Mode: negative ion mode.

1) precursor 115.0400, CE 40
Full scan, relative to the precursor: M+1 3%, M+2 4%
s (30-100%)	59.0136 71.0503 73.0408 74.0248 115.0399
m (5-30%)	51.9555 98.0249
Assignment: C5H7O3-; most likely C5H8O3 as [M-H]-. No structure assigned. RT = 17.7 min

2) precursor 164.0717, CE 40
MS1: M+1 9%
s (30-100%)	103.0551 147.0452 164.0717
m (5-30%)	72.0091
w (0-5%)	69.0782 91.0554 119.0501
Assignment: Likely Phenylalanine, NC(Cc1ccccc1)C(=O)O (C9H11NO2, [M-H]-). Class: Carboxylic acids and derivatives. RT = 17.7 min.
Peaks:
72.0091 = C2H2NO2- (loss of C7H8)
91.0554 = C7H7- (piece *Cc1ccccc1)
103.0551 = C8H7- (loss of CH3NO2)
147.0452 = C9H7O2- (loss of NH3)
164.0717 = C9H10NO2- (precursor)
Candidates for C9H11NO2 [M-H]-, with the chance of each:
Phenylalanine, NC(Cc1ccccc1)C(=O)O: 74%
none of these: 26%

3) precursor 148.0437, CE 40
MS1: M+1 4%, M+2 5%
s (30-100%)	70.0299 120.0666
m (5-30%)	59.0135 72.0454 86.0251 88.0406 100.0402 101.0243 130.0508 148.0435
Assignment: Ion formula C5H10NO2S-; adduct and structure open. Class: Carboxylic acids and derivatives. RT = 17.8 min.
Peaks:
59.0135 = C2H3O2- (loss of C3H7NS)
70.0299 = C3H4NO- (loss of C2H6OS)
72.0454 = C3H6NO- (loss of C2H4OS)
86.0251 = C3H4NO2- (loss of C2H6S)
88.0406 = C3H6NO2- (loss of C2H4S)
100.0402 = C4H6NO2- (loss of CH4S)
148.0435 = C5H10NO2S- (precursor)

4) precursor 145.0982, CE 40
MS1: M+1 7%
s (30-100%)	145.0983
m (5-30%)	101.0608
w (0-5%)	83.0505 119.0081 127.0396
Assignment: C6H13N2O2-; most likely C6H14N2O2 as [M-H]-. No structure assigned. RT = 17.8 min.
Peaks:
83.0505 = C5H7O- (loss of CH6N2O)
101.0608 = C5H9O2- (loss of CH4N2)
145.0983 = C6H13N2O2- (precursor)

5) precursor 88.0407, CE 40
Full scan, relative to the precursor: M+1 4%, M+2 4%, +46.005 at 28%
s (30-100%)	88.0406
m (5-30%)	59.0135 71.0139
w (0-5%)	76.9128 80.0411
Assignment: Tentatively Alanine, CC(N)C(=O)O or a related isomer (C3H7NO2, [M-H]-). Class: Carboxylic acids and derivatives. RT = 17.8 min.
Peaks:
59.0135 = C2H3O2- (loss of CH3N)
71.0139 = C3H3O2- (loss of NH3)
88.0406 = C3H6NO2- (precursor)
Candidates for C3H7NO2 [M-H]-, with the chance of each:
Alanine, CC(N)C(=O)O: 41%
beta-Alanine, NCCC(=O)O: 6%
none of these: 53%

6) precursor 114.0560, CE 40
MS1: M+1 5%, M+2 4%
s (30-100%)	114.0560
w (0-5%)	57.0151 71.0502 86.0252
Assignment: C5H8NO2-; most likely C5H9NO2 as [M-H]-. No structure assigned. RT = 17.9 min.
Peaks:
71.0502 = C4H7O- (loss of HNCO)
86.0252 = C3H4NO2- (loss of C2H4)
114.0560 = C5H8NO2- (precursor)

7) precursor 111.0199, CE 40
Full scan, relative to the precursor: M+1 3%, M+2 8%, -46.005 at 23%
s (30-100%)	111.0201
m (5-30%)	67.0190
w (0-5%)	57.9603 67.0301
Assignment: Ion formula C4H3N2O2-; adduct and structure open. RT = 17.9 min

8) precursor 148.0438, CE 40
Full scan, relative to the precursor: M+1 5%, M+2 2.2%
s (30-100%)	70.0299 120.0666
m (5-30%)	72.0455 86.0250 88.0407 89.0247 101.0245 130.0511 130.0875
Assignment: Ion formula C5H10NO2S-; adduct and structure open. RT = 18.0 min.
Peaks:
70.0299 = C3H4NO- (loss of C2H6OS)
72.0455 = C3H6NO- (loss of C2H4OS)
86.0250 = C3H4NO2- (loss of C2H6S)
88.0407 = C3H6NO2- (loss of C2H4S)

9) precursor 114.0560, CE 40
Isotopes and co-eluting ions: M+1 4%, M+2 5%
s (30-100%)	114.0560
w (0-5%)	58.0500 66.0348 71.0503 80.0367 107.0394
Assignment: C5H8NO2-; most likely C5H9NO2 as [M-H]-. No structure assigned. RT = 18.1 min.
Peaks:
66.0348 = C4H4N- (loss of CH4O2)
71.0503 = C4H7O- (loss of HNCO)
114.0560 = C5H8NO2- (precursor)
Candidates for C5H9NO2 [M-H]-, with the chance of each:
2-methylprop-2-enylcarbamic acid, C=C(C)CNC(=O)O: 11%
none of these: 89%

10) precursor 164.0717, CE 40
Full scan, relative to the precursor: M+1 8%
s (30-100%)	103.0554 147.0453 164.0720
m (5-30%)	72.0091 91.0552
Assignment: Likely Phenylalanine, NC(Cc1ccccc1)C(=O)O (C9H11NO2, [M-H]-). RT = 18.1 min.
Peaks:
72.0091 = C2H2NO2- (loss of C7H8)
91.0552 = C7H7- (piece *Cc1ccccc1)
103.0554 = C8H7- (loss of CH3NO2)
147.0453 = C9H7O2- (loss of NH3)
164.0720 = C9H10NO2- (precursor)
Candidates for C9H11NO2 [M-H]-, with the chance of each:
Phenylalanine, NC(Cc1ccccc1)C(=O)O: 74%
none of these: 26%

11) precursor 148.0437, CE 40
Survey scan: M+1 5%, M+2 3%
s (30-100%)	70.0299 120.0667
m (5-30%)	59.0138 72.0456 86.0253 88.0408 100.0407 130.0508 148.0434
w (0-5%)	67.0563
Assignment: Ion formula C5H10NO2S-; adduct and structure open. RT = 18.2 min

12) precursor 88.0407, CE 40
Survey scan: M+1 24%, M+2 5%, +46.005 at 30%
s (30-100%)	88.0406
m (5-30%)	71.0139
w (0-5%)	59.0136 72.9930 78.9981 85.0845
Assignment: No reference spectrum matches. Formula: undetermined. Neutral losses: NH3 to 71.0139. Fragments with one fitting formula: 71.0139 C3H3O2-, 59.0136 C2H3O2-. RT = 18.2 min

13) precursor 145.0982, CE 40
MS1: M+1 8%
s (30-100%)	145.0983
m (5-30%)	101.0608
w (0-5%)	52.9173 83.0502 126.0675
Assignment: C6H13N2O2-; most likely C6H14N2O2 as [M-H]-. No structure assigned. RT = 18.4 min.
Peaks:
83.0502 = C5H7O- (loss of CH6N2O)
101.0608 = C5H9O2- (loss of CH4N2)
145.0983 = C6H13N2O2- (precursor)
Candidates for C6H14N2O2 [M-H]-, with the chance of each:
2-(hydrazinylmethyl)pentanoic acid, CCCC(CNN)C(=O)O: 14%
none of these: 86%

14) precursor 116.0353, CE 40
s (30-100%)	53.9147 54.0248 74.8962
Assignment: Ion formula probably C4H6NO3-. The spectrum may be mixed. RT = 18.4 min

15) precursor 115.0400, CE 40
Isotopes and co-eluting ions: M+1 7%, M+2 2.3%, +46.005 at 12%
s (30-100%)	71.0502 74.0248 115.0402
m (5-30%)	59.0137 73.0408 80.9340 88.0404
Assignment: C5H7O3-; most likely C5H8O3 as [M-H]-. No structure assigned. This scan alone may not settle the call. RT = 18.4 min.
Peaks:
59.0137 = C2H3O2- (loss of C3H4O)
71.0502 = C4H7O- (loss of CO2)
115.0402 = C5H7O3- (precursor)
Candidates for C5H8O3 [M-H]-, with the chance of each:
Levulinic acid, CC(=O)CCC(=O)O: 24%
5-oxopentanoate, O=CCCCC(=O)O: 10%
3-hydroxypent-3-enoic acid, CC=C(O)CC(=O)O: 4%
none of these: 62%

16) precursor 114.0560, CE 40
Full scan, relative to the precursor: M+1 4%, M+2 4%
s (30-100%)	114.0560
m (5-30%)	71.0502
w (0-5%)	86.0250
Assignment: C5H8NO2-; most likely C5H9NO2 as [M-H]-. No structure assigned. This scan alone may not settle the call. RT = 18.4 min.
Peaks:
71.0502 = C4H7O- (loss of HNCO)
86.0250 = C3H4NO2- (loss of C2H4)
114.0560 = C5H8NO2- (precursor)

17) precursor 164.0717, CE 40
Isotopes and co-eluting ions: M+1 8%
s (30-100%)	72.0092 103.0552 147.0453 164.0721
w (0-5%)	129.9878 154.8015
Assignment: Likely Phenylalanine, NC(Cc1ccccc1)C(=O)O (C9H11NO2, [M-H]-). Class: Carboxylic acids and derivatives. RT = 18.5 min.
Peaks:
72.0092 = C2H2NO2- (loss of C7H8)
103.0552 = C8H7- (loss of CH3NO2)
147.0453 = C9H7O2- (loss of NH3)
164.0721 = C9H10NO2- (precursor)
Candidates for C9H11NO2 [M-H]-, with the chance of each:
Phenylalanine, NC(Cc1ccccc1)C(=O)O: 73%
none of these: 27%

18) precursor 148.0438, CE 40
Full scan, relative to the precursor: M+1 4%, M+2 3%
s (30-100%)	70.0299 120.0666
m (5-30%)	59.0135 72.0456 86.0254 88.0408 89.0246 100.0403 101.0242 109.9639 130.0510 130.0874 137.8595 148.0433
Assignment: Ion formula C5H10NO2S-; adduct and structure open. RT = 18.6 min.
Peaks:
59.0135 = C2H3O2- (loss of C3H7NS)
70.0299 = C3H4NO- (loss of C2H6OS)
72.0456 = C3H6NO- (loss of C2H4OS)
86.0254 = C3H4NO2- (loss of C2H6S)
88.0408 = C3H6NO2- (loss of C2H4S)
100.0403 = C4H6NO2- (loss of CH4S)
148.0433 = C5H10NO2S- (precursor)

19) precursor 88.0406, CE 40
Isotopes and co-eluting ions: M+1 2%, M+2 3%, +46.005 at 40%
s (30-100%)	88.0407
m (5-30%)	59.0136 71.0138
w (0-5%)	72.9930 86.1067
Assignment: C3H6NO2-; most likely C3H7NO2 as [M-H]-. No structure assigned. RT = 18.6 min.
Peaks:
59.0136 = C2H3O2- (loss of CH3N)
71.0138 = C3H3O2- (loss of NH3)
88.0407 = C3H6NO2- (precursor)
Candidates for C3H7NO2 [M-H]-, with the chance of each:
Alanine, CC(N)C(=O)O: 27%
beta-Alanine, NCCC(=O)O: 7%
none of these: 66%

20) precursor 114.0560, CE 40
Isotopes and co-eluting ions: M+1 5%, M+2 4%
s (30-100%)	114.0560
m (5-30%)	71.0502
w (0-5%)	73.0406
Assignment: C5H8NO2-; most likely C5H9NO2 as [M-H]-. No structure assigned. This scan alone may not settle the call. RT = 18.6 min.
Peaks:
71.0502 = C4H7O- (loss of HNCO)
114.0560 = C5H8NO2- (precursor)

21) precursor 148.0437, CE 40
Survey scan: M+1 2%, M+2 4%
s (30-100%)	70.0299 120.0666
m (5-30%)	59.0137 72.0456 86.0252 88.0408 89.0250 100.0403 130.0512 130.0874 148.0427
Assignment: Ion formula C5H10NO2S-; adduct and structure open. Much of the strong signal is not assigned to this ion. RT = 18.8 min

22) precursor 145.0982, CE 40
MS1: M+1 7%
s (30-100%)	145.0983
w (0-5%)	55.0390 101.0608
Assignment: C6H13N2O2-; most likely C6H14N2O2 as [M-H]-. No structure assigned. This scan alone may not settle the call. RT = 18.8 min.
Peaks:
101.0608 = C5H9O2- (loss of CH4N2)
145.0983 = C6H13N2O2- (precursor)

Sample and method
Species: Mus musculus
Instrument: Thermo Q Exactive Orbitrap
Preparation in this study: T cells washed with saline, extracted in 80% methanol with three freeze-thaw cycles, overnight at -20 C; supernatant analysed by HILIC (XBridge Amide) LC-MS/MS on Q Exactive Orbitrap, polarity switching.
Material: T cells
Extract: 80% methanol
Run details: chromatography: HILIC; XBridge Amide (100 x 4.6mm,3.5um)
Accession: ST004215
